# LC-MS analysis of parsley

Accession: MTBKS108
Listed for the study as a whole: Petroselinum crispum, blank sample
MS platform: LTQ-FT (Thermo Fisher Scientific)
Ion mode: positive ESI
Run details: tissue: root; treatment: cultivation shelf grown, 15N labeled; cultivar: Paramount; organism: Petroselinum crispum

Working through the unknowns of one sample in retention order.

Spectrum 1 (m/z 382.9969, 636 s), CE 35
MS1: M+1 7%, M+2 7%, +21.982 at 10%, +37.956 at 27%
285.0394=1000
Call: Formula candidates: C9H13N4O7P2S+, score 0.48.

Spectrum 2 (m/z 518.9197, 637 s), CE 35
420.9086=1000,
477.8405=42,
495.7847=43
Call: Reads as inorganic or metal-containing ion. Estimated probability 0.65. The spectrum may be mixed.

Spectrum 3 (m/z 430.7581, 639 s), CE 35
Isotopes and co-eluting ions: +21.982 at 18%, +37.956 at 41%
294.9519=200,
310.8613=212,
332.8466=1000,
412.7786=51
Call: Reads as inorganic or metal-containing ion. Estimated probability 0.65.

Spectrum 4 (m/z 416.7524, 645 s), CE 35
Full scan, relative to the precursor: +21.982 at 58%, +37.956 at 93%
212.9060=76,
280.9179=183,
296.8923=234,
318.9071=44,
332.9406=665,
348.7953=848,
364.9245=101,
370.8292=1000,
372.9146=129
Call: Reads as inorganic or metal-containing ion. Estimated probability 0.65.

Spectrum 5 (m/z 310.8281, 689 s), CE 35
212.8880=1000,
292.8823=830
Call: Reads as inorganic or metal-containing ion. Estimated probability 0.65.

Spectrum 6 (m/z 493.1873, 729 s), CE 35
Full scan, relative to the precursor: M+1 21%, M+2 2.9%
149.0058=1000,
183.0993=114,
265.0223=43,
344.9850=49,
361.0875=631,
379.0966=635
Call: Formula candidates: C24H28F3N4O2S+, score 0.37.

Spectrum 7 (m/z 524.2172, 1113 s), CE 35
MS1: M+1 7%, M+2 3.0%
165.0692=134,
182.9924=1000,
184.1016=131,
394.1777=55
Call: Formula candidates: C22H40NO9P2+, score 0.46.

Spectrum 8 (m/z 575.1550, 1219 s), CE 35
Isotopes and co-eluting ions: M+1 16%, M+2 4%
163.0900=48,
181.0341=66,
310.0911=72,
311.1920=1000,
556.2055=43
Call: Unknown.

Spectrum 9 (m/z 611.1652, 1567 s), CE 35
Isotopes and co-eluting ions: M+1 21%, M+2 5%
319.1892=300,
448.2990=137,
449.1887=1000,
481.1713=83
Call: Formula candidates: C29H33NaO11P+, score 0.12.

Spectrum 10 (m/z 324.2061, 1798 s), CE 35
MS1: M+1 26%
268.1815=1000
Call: Ion formula probably C20H26N3O+. Estimated probability 0.63.
Fragment ions: 268.1815: C17H22N3+ (C3H4O lost)

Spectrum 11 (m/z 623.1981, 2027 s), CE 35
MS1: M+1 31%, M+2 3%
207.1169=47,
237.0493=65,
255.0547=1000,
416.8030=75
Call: Formula candidates: C37H30F3N2O2S+, score 0.32.

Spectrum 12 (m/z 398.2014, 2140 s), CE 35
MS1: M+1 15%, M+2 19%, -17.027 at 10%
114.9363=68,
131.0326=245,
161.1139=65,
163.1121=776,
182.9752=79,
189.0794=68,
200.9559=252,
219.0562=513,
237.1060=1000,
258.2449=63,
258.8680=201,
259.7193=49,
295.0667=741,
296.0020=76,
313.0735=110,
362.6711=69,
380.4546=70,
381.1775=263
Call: Formula candidates: C19H33N3O2PS+, score 0.37. By mass alone: 163.1121 C11H15O+.

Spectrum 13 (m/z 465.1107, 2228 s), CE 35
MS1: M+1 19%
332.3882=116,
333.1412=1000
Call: Formula candidates: C18H22N2NaO11+, score 0.49.

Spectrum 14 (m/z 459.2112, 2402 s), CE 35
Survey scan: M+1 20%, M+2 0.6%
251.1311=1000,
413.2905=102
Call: Not annotated.

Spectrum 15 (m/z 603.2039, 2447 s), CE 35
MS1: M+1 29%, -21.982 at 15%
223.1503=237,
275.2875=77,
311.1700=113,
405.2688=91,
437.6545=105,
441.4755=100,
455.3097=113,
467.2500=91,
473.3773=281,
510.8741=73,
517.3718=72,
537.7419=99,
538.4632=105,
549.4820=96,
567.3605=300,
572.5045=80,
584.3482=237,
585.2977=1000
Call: Ion formula probably C28H36NaO13+. Much of the strong signal is not assigned to this ion.
